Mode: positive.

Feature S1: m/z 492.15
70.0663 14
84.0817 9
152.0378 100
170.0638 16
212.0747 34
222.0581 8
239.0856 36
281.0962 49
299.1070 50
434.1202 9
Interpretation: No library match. No formula scored well. Fragments with one fitting formula: 84.0817 C5H10N+, 70.0663 C4H8N+. RT = 803 s

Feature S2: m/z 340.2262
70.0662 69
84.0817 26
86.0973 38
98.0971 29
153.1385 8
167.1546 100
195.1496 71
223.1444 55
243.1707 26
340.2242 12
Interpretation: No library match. No formula scored well. Fragments with one fitting formula: 98.0971 C6H12N+, 86.0973 C5H12N+, 84.0817 C5H10N+, 70.0662 C4H8N+. RT = 819 s

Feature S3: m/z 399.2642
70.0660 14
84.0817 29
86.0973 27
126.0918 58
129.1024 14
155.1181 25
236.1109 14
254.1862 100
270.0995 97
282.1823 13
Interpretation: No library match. No formula scored well. Fragments with one fitting formula: 86.0973 C5H12N+, 84.0817 C5H10N+, 70.0660 C4H8N+. RT = 789 s

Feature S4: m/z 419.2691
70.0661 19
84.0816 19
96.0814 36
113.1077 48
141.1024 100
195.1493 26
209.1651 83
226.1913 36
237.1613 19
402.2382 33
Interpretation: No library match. No formula scored well. Fragments with one fitting formula: 113.1077 C6H13N2+, 84.0816 C5H10N+, 70.0661 C4H8N+. RT = 801 s

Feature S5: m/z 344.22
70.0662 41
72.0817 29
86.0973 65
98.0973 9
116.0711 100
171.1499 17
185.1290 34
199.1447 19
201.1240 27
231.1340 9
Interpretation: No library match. No formula scored well. Fragments with one fitting formula: 116.0711 C5H10NO2+, 98.0973 C6H12N+, 86.0973 C5H12N+, 72.0817 C4H10N+, 70.0662 C4H8N+. RT = 827 s

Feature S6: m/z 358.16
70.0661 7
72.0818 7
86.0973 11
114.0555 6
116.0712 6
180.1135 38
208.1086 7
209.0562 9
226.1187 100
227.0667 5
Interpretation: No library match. No formula scored well. Fragments with one fitting formula: 116.0712 C5H10NO2+, 86.0973 C5H12N+, 72.0818 C4H10N+, 70.0661 C4H8N+. RT = 812 s

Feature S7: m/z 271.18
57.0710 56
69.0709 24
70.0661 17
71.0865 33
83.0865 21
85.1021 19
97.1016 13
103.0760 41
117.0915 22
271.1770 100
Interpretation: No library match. No formula scored well. Fragments with one fitting formula: 97.1016 C7H13+, 85.1021 C6H13+, 83.0865 C6H11+, 71.0865 C5H11+, 70.0661 C4H8N+, 69.0709 C5H9+, 57.0710 C4H9+. RT = 786 s

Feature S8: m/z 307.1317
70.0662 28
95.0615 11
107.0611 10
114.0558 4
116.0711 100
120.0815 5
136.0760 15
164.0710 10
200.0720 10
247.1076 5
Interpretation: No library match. No formula scored well. Fragments with one fitting formula: 116.0711 C5H10NO2+, 95.0615 C5H7N2+, 70.0662 C4H8N+. RT = 792 s

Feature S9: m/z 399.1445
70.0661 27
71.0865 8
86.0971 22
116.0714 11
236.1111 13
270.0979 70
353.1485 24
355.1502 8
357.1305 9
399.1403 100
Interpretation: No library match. No formula scored well. Fragments with one fitting formula: 116.0714 C5H10NO2+, 86.0971 C5H12N+, 71.0865 C5H11+, 70.0661 C4H8N+. RT = 820 s

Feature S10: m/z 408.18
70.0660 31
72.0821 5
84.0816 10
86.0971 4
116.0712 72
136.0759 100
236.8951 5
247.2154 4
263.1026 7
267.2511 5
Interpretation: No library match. No formula scored well. Fragments with one fitting formula: 116.0712 C5H10NO2+, 84.0816 C5H10N+, 70.0660 C4H8N+. RT = 808 s

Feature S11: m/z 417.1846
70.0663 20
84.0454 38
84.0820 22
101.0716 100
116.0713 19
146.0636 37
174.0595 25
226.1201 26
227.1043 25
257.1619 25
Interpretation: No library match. No formula scored well. Fragments with one fitting formula: 116.0713 C5H10NO2+, 101.0716 C4H9N2O+, 84.0820 C5H10N+, 84.0454 C4H6NO+, 70.0663 C4H8N+. RT = 819 s

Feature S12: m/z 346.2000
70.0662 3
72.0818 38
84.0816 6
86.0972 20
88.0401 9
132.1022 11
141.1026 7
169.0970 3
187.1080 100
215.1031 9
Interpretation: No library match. No formula scored well. Fragments with one fitting formula: 88.0401 C3H6NO2+, 86.0972 C5H12N+, 84.0816 C5H10N+, 72.0818 C4H10N+. RT = 795 s

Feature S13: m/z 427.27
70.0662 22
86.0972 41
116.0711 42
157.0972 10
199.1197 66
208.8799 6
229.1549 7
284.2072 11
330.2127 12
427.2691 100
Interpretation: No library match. No formula scored well. Fragments with one fitting formula: 116.0711 C5H10NO2+, 86.0972 C5H12N+, 70.0662 C4H8N+. RT = 790 s

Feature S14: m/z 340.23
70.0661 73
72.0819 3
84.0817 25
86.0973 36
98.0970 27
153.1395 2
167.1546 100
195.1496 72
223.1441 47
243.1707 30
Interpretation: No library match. No formula scored well. Fragments with one fitting formula: 98.0970 C6H12N+, 86.0973 C5H12N+, 84.0817 C5H10N+, 70.0661 C4H8N+. RT = 815 s

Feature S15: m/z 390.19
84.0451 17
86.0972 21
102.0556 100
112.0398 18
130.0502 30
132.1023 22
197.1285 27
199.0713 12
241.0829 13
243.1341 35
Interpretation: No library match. No formula scored well. Fragments with one fitting formula: 102.0556 C4H8NO2+, 86.0972 C5H12N+, 84.0451 C4H6NO+. RT = 813 s

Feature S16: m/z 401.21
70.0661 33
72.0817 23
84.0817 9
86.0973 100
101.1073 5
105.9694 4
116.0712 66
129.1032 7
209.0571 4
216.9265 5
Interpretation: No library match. No formula scored well. Fragments with one fitting formula: 116.0712 C5H10NO2+, 86.0973 C5H12N+, 84.0817 C5H10N+, 72.0817 C4H10N+, 70.0661 C4H8N+. RT = 806 s

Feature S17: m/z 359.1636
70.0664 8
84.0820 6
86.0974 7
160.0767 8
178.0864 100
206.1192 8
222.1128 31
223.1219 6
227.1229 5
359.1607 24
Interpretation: Best ion formula, uncertain: C15H24N3O7+. The selected precursor is its M+1 isotope peak. Confidence 0.61. RT = 809 s

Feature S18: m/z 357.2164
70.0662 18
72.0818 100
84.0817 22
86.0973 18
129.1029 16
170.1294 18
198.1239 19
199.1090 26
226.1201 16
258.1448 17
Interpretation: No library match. No formula scored well. Fragments with one fitting formula: 86.0973 C5H12N+, 84.0817 C5H10N+, 72.0818 C4H10N+, 70.0662 C4H8N+. RT = 818 s

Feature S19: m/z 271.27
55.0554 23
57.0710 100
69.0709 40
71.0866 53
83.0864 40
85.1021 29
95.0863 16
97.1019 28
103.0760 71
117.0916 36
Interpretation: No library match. No formula scored well. Fragments with one fitting formula: 71.0866 C5H11+, 69.0709 C5H9+, 57.0710 C4H9+, 55.0554 C4H7+. RT = 825 s

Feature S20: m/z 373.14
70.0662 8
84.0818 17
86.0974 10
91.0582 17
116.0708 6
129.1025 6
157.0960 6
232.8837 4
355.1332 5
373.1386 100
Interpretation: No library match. No formula scored well. Fragments with one fitting formula: 116.0708 C5H10NO2+, 86.0974 C5H12N+, 84.0818 C5H10N+, 70.0662 C4H8N+. RT = 821 s

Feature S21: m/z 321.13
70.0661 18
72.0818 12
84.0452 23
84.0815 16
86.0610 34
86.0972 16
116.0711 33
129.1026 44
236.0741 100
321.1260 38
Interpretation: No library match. No formula scored well. Fragments with one fitting formula: 116.0711 C5H10NO2+, 86.0972 C5H12N+, 86.0610 C4H8NO+, 84.0815 C5H10N+, 84.0452 C4H6NO+, 72.0818 C4H10N+, 70.0661 C4H8N+. RT = 828 s

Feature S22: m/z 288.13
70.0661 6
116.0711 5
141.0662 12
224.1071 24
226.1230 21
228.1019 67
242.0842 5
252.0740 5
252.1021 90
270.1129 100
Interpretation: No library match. No formula scored well. Fragments with one fitting formula: 116.0711 C5H10NO2+, 70.0661 C4H8N+. RT = 811 s

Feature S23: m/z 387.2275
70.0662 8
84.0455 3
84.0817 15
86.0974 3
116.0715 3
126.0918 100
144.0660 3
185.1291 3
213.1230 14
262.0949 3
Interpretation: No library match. No formula scored well. Fragments with one fitting formula: 84.0817 C5H10N+, 70.0662 C4H8N+. RT = 817 s

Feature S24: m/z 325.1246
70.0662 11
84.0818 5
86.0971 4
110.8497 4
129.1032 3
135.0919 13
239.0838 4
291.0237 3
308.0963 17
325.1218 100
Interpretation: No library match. No formula scored well. Fragments with one fitting formula: 86.0971 C5H12N+, 84.0818 C5H10N+, 70.0662 C4H8N+. RT = 827 s

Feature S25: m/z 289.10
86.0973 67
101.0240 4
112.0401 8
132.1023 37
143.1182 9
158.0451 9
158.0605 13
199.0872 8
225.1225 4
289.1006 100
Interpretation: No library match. No formula scored well. Fragments with one fitting formula: 112.0401 C5H6NO2+, 86.0973 C5H12N+. RT = 793 s

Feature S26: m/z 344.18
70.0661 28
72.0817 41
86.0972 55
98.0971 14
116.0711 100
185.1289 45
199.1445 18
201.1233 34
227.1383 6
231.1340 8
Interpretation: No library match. No formula scored well. Fragments with one fitting formula: 116.0711 C5H10NO2+, 98.0971 C6H12N+, 86.0972 C5H12N+, 72.0817 C4H10N+, 70.0661 C4H8N+. RT = 823 s

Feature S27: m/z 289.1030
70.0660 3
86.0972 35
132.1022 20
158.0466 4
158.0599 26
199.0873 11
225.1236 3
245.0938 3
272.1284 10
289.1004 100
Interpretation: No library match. No formula scored well. Fragments with one fitting formula: 86.0972 C5H12N+, 70.0660 C4H8N+. RT = 794 s

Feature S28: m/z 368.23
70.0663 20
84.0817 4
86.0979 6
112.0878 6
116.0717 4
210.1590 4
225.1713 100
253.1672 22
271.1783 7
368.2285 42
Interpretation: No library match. No formula scored well. Fragments with one fitting formula: 86.0979 C5H12N+, 70.0663 C4H8N+. RT = 805 s

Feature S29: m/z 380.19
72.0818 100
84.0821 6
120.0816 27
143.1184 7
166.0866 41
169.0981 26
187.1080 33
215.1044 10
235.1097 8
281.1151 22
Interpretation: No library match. No formula scored well. Fragments with one fitting formula: 120.0816 C8H10N+, 84.0821 C5H10N+, 72.0818 C4H10N+. RT = 796 s

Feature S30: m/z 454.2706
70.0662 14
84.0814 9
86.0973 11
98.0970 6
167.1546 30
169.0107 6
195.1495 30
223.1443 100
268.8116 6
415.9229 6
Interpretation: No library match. No formula scored well. Fragments with one fitting formula: 98.0970 C6H12N+, 86.0973 C5H12N+, 84.0814 C5H10N+, 70.0662 C4H8N+. RT = 809 s

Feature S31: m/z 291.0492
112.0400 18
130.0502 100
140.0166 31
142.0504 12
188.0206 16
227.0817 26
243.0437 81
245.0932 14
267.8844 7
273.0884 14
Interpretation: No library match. No formula scored well. RT = 799 s

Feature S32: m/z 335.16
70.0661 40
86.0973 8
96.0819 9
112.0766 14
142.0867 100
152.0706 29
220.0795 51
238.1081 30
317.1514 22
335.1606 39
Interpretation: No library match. No formula scored well. Fragments with one fitting formula: 96.0819 C6H10N+, 86.0973 C5H12N+, 70.0661 C4H8N+. RT = 800 s

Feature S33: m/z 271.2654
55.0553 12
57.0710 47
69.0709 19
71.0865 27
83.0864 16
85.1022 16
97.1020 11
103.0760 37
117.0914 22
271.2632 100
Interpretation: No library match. No formula scored well. Fragments with one fitting formula: 97.1020 C7H13+, 85.1022 C6H13+, 83.0864 C6H11+, 71.0865 C5H11+, 69.0709 C5H9+, 57.0710 C4H9+, 55.0553 C4H7+. RT = 796 s

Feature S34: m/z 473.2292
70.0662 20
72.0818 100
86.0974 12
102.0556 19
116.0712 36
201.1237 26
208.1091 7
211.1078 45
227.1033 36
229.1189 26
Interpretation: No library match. No formula scored well. Fragments with one fitting formula: 116.0712 C5H10NO2+, 102.0556 C4H8NO2+, 86.0974 C5H12N+, 72.0818 C4H10N+, 70.0662 C4H8N+. RT = 815 s

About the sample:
Species: Streptomyces coelicolor
Instrument: Diones UltiMate 3000
Preparation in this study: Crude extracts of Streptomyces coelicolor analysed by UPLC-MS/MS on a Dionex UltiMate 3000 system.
Study design: UPLC-MS/MS of crude extracts from Streptomyces coelicolor strains, apparently including mutants named actAB, soxR and 511, 145.
Title: Streptomyces data August 2019
